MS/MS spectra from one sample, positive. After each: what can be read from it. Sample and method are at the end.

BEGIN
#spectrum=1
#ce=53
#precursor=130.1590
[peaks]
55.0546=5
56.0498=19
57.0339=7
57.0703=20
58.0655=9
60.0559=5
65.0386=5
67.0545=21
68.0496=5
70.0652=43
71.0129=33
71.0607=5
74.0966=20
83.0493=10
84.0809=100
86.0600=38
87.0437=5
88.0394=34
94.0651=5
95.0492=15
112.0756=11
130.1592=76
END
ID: Composition C8H20N+; not identified further. The spectrum may be mixed. RT = 653 s

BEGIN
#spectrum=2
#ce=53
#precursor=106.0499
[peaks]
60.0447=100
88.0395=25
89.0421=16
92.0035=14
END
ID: Likely SERINE, NC(CO)C(=O)O (C3H7NO3, [M+H]+). Estimated probability 0.79. RT = 900 s.
Assigned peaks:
60.0447 C2H6NO+ (loss of CH2O2)
88.0395 C3H6NO2+ (loss of H2O)
Structure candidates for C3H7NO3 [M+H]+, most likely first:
SERINE, NC(CO)C(=O)O 0.79
none of these 0.21

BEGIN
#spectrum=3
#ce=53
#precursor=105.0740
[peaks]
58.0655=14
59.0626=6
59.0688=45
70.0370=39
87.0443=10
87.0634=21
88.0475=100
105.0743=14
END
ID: Best ion formula, uncertain: C4H10NO2+. The selected precursor is its M+1 isotope peak. RT = 618 s

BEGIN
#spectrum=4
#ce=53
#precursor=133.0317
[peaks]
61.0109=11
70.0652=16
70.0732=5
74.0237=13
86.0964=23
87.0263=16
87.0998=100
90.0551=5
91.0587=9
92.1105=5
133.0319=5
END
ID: No confident formula. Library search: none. The spectrum may be mixed. RT = 759 s

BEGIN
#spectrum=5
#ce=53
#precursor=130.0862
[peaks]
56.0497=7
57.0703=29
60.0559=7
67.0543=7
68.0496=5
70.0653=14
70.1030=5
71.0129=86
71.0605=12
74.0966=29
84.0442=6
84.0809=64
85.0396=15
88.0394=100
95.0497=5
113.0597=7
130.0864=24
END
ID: Ion C6H12NO2+, likely [M+H]+ of C6H11NO2; structure open. Estimated probability 0.85. The spectrum may be mixed. RT = 816 s.
Assigned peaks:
56.0497 C3H6N+ (loss of C3H6O2)
57.0703 C4H9+ (loss of C2H3NO2)
67.0543 C5H7+ (loss of CH5NO2)
68.0496 C4H6N+ (loss of C2H6O2)
70.0653 C4H8N+ (loss of C2H4O2)
71.0129 C3H3O2+ (loss of C3H9N)
74.0966 C4H12N+ (loss of C2O2)
84.0442 C4H6NO+ (loss of C2H6O)
84.0809 C5H10N+ (loss of CH2O2)
88.0394 C3H6NO2+ (loss of C3H6)
95.0497 C6H7O+ (loss of H2O + NH3)
113.0597 C6H9O2+ (loss of NH3)
130.0864 precursor

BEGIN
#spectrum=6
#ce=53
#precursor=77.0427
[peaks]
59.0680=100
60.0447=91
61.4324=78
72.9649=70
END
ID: Composition C2H6NO2+; not identified further. The selected precursor is its M+1 isotope peak. RT = 736 s

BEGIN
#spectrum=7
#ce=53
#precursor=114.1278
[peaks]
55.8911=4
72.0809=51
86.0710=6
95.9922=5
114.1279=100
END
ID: Ion C7H16N+, likely [M+H]+ of C7H15N; structure open. Estimated probability 0.80. The spectrum may be mixed. RT = 348 s.
Assigned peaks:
72.0809 C4H10N+ (loss of C3H6)
114.1279 precursor
Structure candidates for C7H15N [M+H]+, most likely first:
2,2-dimethyl-1-propan-2-ylaziridine, CC(C)N1CC1(C)C 0.12
none of these 0.88

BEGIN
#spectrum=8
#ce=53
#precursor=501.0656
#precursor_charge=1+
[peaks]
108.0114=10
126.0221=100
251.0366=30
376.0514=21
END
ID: Candidate ion formulas, none certain: C15H21N2O15S+ (93% of fragment height). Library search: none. RT = 659 s

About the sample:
MS platform: Thermo Q Exactive Orbitrap
Sample metadata: run type: pooled QC; chromatography: HILIC; Merck SeQuant ZIC-HILIC (150 x 2.1 mm, 5 µm); material: Duodenum; treatment group: Quality Control
Study: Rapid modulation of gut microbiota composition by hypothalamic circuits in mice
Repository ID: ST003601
